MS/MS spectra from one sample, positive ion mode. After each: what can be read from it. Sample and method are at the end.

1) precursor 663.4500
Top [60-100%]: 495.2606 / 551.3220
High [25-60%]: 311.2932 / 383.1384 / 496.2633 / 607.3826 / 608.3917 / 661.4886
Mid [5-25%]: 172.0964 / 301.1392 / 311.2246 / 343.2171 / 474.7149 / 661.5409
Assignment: Ion formula probably C42H64O4P+. Much of the strong signal is not assigned to this ion. tR 3.0 min.

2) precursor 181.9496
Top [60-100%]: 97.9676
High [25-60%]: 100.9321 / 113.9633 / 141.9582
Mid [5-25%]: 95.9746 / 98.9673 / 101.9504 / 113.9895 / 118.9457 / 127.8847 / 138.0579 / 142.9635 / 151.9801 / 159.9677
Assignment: Likely inorganic or metal-containing ion. tR 3.9 min.

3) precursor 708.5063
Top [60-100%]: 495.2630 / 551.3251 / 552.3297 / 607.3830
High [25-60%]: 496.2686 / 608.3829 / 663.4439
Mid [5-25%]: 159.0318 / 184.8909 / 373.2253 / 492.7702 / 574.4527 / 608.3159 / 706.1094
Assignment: Losses from the precursor: C2H7N to 663.4439. Candidate ion formulas, none certain: C40H70NO9+ 0.10. tR 6.9 min.

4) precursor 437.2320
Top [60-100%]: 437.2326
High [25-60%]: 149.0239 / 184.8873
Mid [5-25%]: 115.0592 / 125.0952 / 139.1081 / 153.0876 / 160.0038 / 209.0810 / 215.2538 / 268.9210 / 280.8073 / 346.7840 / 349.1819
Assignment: Not annotated. tR 7.2 min.

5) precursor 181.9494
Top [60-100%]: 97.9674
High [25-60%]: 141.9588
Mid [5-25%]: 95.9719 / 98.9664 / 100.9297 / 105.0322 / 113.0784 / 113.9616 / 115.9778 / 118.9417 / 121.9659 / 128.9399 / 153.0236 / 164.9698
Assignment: Likely inorganic or metal-containing ion. tR 7.9 min.

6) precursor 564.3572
Top [60-100%]: 133.0872 [C6H13O3+ from *CCOCCOCCO] / 177.1112 [C8H17O4+ from *CCOCCOCCOCCO]
Mid [5-25%]: 133.0223 / 134.0928 / 172.0935 / 175.0976 [C8H15O4+] / 221.1345 [C17H17+] / 238.1428 [C13H20NO3+] / 283.1726 / 301.0530 / 331.2638 / 373.9644 / 487.8028 / 547.3282 [C24H51O13+ loss of NH3]
Assignment: [M+NH4]+ of C24H50O13, probably dodecaethylene glycol, OCCOCCOCCOCCOCCOCCOCCOCCOCCOCCOCCOCCO. Class: Organooxygen compounds. tR 13.4 min.
Possible structures for C24H50O13 [M+NH4]+ (probability): dodecaethylene glycol, OCCOCCOCCOCCOCCOCCOCCOCCOCCOCCOCCOCCO: 83%; none of these: 17%

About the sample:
Acquired on: maXis
Run type: blank
Dataset: Cave Bacteria Metabolic Profiling
